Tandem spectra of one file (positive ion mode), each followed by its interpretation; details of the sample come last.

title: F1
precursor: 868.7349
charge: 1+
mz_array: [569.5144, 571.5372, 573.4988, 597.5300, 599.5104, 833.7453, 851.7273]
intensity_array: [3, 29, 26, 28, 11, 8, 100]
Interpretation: Tentative composition C55H98NO6+. Much of the strong signal is not assigned to this ion. RT 1573 s.

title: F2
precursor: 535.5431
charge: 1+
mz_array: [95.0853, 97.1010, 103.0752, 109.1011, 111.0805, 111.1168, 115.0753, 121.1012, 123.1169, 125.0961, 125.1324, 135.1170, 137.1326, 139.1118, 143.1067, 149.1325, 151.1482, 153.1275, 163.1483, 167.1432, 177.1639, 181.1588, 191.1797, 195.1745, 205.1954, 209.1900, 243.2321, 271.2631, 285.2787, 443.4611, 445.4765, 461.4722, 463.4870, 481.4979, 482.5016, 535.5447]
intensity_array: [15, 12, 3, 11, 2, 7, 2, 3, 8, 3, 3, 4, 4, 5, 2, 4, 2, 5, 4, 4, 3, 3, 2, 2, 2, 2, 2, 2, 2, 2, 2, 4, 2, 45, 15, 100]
ion: ["C7H11+", "C7H13+", "C5H11O2+", "C8H13+", null, "C8H15+", null, "C9H13+", "C9H15+", "C8H13O+", "C9H17+", "C10H15+", "C10H17+", "C9H15O+", null, "C11H17+", "C11H19+", "C10H17O+", "C12H19+", "C11H19O+", "C13H21+", "C12H21O+", "C14H23+", "C13H23O+", null, "C14H25O+", "C15H31O2+", null, null, null, null, "C32H61O+ (loss of C4H10O)", "C32H63O+ (loss of C4H8O)", "C32H65O2+ (loss of C4H6)", null, "precursor"]
Interpretation: Tentative composition C36H71O2+. This scan alone may not settle the call. RT 1547 s.
Structure candidates for C36H70O2 [M+H]+, most likely first: octadecyl octadec-10-enoate, CCCCCCCC=CCCCCCCCCC(=O)OCCCCCCCCCCCCCCCCCC, p=0.04; tetradecyl (Z)-docos-13-enoate, CCCCCCCCC=CCCCCCCCCCCCC(=O)OCCCCCCCCCCCCCC, p=0.03; [(Z)-docos-13-enyl] tetradecanoate, CCCCCCCCC=CCCCCCCCCCCCCOC(=O)CCCCCCCCCCCCC, p=0.03; something else, p=0.90

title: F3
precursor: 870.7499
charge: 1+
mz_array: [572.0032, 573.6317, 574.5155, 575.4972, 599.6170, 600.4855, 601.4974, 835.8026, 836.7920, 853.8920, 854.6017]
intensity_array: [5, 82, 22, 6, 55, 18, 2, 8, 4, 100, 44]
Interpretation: Tentative composition C55H100NO6+. This scan alone may not settle the call. Much of the strong signal is not assigned to this ion. RT 1595 s.

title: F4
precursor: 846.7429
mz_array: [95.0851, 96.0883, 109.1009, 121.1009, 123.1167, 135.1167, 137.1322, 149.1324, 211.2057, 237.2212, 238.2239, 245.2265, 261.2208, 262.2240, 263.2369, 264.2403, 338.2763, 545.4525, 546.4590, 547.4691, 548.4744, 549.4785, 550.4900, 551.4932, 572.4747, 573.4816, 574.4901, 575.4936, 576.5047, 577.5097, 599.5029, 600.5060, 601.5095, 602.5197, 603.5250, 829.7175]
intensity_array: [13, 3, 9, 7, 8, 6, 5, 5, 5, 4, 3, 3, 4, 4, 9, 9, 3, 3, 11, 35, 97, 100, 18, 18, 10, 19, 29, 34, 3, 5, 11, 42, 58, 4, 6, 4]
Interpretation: Ion formula C53H98NO6+; adduct and structure open. What was isolated is the M+2 isotope of that ion. RT 1597 s.

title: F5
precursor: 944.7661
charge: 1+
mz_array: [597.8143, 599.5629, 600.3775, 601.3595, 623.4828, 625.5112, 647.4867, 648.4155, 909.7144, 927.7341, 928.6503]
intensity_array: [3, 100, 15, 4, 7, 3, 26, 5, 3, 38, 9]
ion: [null, "C40H73NO2+•", null, null, null, null, null, null, null, null, null]
Interpretation: Tentative composition C61H102NO6+. RT 1579 s.

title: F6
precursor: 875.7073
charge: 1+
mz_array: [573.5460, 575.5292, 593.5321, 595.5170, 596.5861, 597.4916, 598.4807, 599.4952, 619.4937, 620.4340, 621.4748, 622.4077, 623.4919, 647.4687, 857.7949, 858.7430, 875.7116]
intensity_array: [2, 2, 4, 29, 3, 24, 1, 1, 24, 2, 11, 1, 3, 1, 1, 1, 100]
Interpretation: Ion formula C55H96NaO6+; adduct and structure open. This scan alone may not settle the call. RT 1603 s.

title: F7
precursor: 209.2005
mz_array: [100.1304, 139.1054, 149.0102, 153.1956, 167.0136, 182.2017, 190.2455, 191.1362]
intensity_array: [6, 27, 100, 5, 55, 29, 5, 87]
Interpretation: Ion formula C13H25N2+; adduct and structure open. This scan alone may not settle the call. Much of the strong signal is not assigned to this ion. RT 1562 s.

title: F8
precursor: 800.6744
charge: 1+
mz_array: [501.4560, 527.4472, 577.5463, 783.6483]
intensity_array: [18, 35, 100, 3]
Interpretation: Tentative composition C50H90NO6+. This scan alone may not settle the call. RT 1556 s.

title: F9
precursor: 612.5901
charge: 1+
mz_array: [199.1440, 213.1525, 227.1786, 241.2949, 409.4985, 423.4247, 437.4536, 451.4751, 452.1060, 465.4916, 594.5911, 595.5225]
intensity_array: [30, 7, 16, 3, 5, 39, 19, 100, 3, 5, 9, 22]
ion: [null, null, "C17H23+", null, null, null, null, null, null, null, null, null]
Interpretation: Tentative composition C38H78NO4+. RT 1562 s.

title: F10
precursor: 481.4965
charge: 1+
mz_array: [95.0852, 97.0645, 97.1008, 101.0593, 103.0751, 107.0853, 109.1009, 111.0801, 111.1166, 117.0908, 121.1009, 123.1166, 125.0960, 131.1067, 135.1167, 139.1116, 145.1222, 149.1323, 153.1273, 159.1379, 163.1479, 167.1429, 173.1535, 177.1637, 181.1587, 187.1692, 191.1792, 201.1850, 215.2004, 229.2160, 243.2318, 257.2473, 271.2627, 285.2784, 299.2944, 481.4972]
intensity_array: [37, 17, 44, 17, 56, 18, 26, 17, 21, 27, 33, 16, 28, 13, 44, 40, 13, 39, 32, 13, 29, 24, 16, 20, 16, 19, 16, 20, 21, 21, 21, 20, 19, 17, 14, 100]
ion: ["C7H11+", "C6H9O+", "C7H13+", "C5H9O2+", "C5H11O2+", "C8H11+", "C8H13+", "C7H11O+", "C8H15+", "C6H13O2+", "C9H13+", "C9H15+", "C8H13O+", "C7H15O2+", "C10H15+", "C9H15O+", "C8H17O2+", "C11H17+", "C10H17O+", "C9H19O2+", "C12H19+", "C11H19O+", "C10H21O2+", "C13H21+", "C12H21O+", "C11H23O2+", "C14H23+", "C12H25O2+", "C13H27O2+", "C14H29O2+", "C15H31O2+", "C16H33O2+", "C17H35O2+", "C18H37O2+", "C19H39O2+", "precursor"]
Interpretation: Tentatively Methyl hentriacontanoate, CCCCCCCCCCCCCCCCCCCCCCCCCCCCCCC(=O)OC or a related isomer (C32H64O2, [M+H]+). Likely class: Fatty Acyls. RT 1553 s.
Structure candidates for C32H64O2 [M+H]+, most likely first: Methyl hentriacontanoate, CCCCCCCCCCCCCCCCCCCCCCCCCCCCCCC(=O)OC, p=0.21; ethyl triacontanoate, CCCCCCCCCCCCCCCCCCCCCCCCCCCCCC(=O)OCC, p=0.05; hexyl hexacosanoate, CCCCCCCCCCCCCCCCCCCCCCCCCC(=O)OCCCCCC, p=0.04; something else, p=0.70

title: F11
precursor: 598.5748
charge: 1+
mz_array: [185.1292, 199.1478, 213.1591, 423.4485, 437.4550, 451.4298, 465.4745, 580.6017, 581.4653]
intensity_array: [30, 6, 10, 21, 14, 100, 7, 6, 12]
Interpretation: Tentative composition C37H76NO4+. This scan alone may not settle the call. Much of the strong signal is not assigned to this ion. RT 1542 s.

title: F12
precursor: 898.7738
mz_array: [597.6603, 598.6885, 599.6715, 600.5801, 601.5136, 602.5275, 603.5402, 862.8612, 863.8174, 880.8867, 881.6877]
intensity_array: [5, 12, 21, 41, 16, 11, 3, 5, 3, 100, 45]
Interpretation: Tentative composition C57H102NO6+. What was isolated is the M+2 isotope of that ion. RT 1602 s.

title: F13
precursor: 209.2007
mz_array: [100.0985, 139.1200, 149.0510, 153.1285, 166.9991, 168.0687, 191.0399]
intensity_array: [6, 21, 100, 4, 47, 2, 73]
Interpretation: Ion formula C13H25N2+; adduct and structure open. This scan alone may not settle the call. Much of the strong signal is not assigned to this ion. RT 1533 s.

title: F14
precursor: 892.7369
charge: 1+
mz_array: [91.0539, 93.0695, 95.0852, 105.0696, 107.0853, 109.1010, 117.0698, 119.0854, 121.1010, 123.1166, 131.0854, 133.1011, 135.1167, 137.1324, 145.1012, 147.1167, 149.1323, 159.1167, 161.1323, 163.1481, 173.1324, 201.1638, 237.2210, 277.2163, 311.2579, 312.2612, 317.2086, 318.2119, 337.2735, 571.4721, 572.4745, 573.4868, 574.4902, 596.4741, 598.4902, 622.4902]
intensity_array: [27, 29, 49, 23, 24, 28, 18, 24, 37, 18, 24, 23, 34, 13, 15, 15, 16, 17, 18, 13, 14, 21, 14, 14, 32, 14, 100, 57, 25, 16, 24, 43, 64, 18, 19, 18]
ion: ["C7H7+", "C7H9+", "C7H11+", "C8H9+", "C8H11+", "C8H13+", "C9H9+", "C9H11+", "C9H13+", "C9H15+", "C10H11+", "C10H13+", "C10H15+", "C10H17+", "C11H13+", "C11H15+", "C11H17+", "C12H15+", "C12H17+", "C12H19+", "C13H17+", "C15H21+", "C16H29O+", "C18H29O2+", "C19H35O3+", null, null, null, "C21H37O3+", "C37H63O4+", null, "C37H65O4+", null, null, null, null]
Interpretation: Ion formula C57H98NO6+; adduct and structure open. Likely class: Glycerolipids. RT 1564 s.

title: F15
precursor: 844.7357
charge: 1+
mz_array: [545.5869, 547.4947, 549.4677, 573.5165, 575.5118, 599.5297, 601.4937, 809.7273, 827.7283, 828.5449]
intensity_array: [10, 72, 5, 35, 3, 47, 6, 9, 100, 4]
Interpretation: Tentative composition C53H98NO6+. RT 1594 s.

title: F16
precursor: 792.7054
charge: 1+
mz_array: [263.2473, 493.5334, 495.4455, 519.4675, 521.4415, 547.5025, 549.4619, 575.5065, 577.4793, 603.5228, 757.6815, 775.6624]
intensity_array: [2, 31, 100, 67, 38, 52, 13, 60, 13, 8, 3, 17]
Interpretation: Ion formula C49H94NO6+; adduct and structure open. RT 1590 s.

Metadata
Organism or sample type: Homo sapiens
Preparation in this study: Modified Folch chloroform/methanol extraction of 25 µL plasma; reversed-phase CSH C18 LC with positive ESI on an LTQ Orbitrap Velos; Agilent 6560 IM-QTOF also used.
Material: plasma
Extract: modified Folch chloroform/methanol
Method: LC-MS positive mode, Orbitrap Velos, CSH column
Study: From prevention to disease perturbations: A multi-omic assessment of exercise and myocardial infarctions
